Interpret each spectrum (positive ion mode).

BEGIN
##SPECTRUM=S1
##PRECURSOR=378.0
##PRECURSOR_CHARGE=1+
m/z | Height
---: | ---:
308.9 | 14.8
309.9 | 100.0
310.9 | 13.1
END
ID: Best ion formula, uncertain: C15H17Cl3N3O2+. What was isolated is the M+2 isotope of that ion. Retention time: 38.5 min. Energy setting: 35.

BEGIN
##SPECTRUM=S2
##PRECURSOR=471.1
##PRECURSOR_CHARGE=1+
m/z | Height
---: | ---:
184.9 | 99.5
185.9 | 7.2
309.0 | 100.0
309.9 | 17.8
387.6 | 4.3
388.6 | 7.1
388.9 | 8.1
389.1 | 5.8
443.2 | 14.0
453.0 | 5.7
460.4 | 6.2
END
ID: Best ion formula, uncertain: C21H20NaO11+. This ion alone may not settle the call. Retention time: 39.8 min. Energy setting: 35.

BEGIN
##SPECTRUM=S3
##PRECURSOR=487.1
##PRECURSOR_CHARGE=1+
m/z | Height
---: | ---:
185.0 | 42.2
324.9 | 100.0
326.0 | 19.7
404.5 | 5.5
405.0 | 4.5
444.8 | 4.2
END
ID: Best ion formula, uncertain: C21H20NaO12+. This ion alone may not settle the call. Retention time: 38.1 min. Energy setting: 35.

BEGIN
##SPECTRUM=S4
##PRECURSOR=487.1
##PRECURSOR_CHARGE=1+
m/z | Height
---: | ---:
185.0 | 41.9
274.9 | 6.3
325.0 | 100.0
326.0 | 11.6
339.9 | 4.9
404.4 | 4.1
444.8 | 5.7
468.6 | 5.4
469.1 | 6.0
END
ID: Best ion formula, uncertain: C21H20NaO12+. This ion alone may not settle the call. Retention time: 38.2 min. Energy setting: 35.

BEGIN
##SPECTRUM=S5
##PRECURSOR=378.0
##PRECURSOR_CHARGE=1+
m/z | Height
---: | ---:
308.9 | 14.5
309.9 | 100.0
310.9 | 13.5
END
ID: Best ion formula, uncertain: C15H17Cl3N3O2+. What was isolated is the M+2 isotope of that ion. Retention time: 38.3 min. Energy setting: 35.

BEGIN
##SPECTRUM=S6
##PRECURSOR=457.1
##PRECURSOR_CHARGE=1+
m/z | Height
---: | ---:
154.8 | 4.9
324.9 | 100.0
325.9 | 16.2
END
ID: Best ion formula, uncertain: C20H18NaO11+. This ion alone may not settle the call. Retention time: 40.1 min. Energy setting: 35.

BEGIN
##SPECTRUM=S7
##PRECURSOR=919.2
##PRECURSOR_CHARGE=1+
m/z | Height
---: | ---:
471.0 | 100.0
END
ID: Tentatively Luteolin-7-glucoside, O=c1cc(-c2ccc(O)c(O)c2)oc2cc(OC3OC(CO)C(O)C(O)C3O)cc(O)c12 or a related isomer (C21H20O11, [2M+Na]+). This ion alone may not settle the call. Retention time: 39.8 min. Energy setting: 35.

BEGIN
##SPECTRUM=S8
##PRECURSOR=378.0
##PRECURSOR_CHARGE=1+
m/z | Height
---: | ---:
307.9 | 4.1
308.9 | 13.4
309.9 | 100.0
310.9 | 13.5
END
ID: Best ion formula, uncertain: C15H17Cl3N3O2+. What was isolated is the M+2 isotope of that ion. Retention time: 38.1 min. Energy setting: 35.

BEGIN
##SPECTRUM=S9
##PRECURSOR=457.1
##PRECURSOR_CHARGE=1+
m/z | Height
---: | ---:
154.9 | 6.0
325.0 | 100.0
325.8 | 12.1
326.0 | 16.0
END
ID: Best ion formula, uncertain: C20H18NaO11+. This ion alone may not settle the call. Retention time: 40.3 min. Energy setting: 35.

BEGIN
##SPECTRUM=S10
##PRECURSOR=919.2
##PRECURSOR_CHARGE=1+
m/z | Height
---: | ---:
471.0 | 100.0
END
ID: Tentatively Luteolin-7-glucoside, O=c1cc(-c2ccc(O)c(O)c2)oc2cc(OC3OC(CO)C(O)C(O)C3O)cc(O)c12 or a related isomer (C21H20O11, [2M+Na]+). This ion alone may not settle the call. Retention time: 40.5 min. Energy setting: 35.

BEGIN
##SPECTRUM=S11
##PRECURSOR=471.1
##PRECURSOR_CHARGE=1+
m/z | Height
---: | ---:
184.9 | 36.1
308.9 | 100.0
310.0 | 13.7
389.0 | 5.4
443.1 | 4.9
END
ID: Best ion formula, uncertain: C21H20NaO11+. This ion alone may not settle the call. Retention time: 40.4 min. Energy setting: 35.

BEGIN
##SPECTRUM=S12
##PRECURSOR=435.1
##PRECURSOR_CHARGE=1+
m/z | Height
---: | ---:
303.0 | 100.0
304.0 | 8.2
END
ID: Best ion formula, uncertain: C20H19O11+. A better scan would help confirm this. Retention time: 40.0 min. Energy setting: 35.

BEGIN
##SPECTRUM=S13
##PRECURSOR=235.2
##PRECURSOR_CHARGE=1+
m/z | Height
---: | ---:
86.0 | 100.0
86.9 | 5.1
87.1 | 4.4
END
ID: Best ion formula, uncertain: C14H23N2O+. This spectrum alone may not be enough to confirm it. Retention time: 38.3 min. Energy setting: 35.

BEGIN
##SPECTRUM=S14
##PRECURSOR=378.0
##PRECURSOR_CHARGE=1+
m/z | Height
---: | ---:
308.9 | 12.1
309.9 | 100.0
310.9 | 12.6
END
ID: Best ion formula, uncertain: C15H17Cl3N3O2+. What was isolated is the M+2 isotope of that ion. Retention time: 38.2 min. Energy setting: 35.

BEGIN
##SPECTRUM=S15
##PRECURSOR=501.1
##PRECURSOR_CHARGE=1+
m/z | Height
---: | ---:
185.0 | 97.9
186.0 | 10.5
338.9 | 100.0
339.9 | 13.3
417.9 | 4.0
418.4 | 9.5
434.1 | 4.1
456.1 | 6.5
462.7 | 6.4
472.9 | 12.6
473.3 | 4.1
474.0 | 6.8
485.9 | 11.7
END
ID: Best ion formula, uncertain: C22H22NaO12+. This ion alone may not settle the call. Retention time: 38.8 min. Energy setting: 35.

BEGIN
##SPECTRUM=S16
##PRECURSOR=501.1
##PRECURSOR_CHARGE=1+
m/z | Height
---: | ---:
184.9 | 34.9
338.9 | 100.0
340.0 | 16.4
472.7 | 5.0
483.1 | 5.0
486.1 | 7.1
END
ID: Best ion formula, uncertain: C22H22NaO12+. This ion alone may not settle the call. Retention time: 39.4 min. Energy setting: 35.

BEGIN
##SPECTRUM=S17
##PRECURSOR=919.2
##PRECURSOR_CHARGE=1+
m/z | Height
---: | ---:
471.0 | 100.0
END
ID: Tentatively Luteolin-7-glucoside, O=c1cc(-c2ccc(O)c(O)c2)oc2cc(OC3OC(CO)C(O)C(O)C3O)cc(O)c12 or a related isomer (C21H20O11, [2M+Na]+). This ion alone may not settle the call. Retention time: 39.6 min. Energy setting: 35.

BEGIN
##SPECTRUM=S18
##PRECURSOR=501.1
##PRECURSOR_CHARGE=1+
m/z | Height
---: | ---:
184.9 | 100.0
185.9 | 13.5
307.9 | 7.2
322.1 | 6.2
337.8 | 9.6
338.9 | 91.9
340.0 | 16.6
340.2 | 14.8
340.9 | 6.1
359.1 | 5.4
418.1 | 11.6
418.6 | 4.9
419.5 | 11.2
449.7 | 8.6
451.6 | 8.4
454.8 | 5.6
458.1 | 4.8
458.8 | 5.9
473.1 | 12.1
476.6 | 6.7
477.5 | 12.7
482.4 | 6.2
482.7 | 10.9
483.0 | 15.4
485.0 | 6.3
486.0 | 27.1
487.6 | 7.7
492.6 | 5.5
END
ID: Best ion formula, uncertain: C22H22NaO12+. This ion alone may not settle the call. Retention time: 38.6 min. Energy setting: 35.

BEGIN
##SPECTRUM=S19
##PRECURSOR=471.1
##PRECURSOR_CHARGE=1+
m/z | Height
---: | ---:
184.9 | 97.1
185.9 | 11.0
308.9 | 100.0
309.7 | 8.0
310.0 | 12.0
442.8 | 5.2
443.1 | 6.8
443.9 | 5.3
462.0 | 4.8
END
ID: The ion is C21H20NaO11+. This ion alone may not settle the call. Retention time: 39.6 min. Energy setting: 35.

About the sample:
Organism listed for the study: Lotus japonicus
Mass spectrometer: LTQ-FT (Thermo Fisher Scientific)
Sample: tissue: stem; organism: Lotus japonicus; ecotype: MG-20
Title: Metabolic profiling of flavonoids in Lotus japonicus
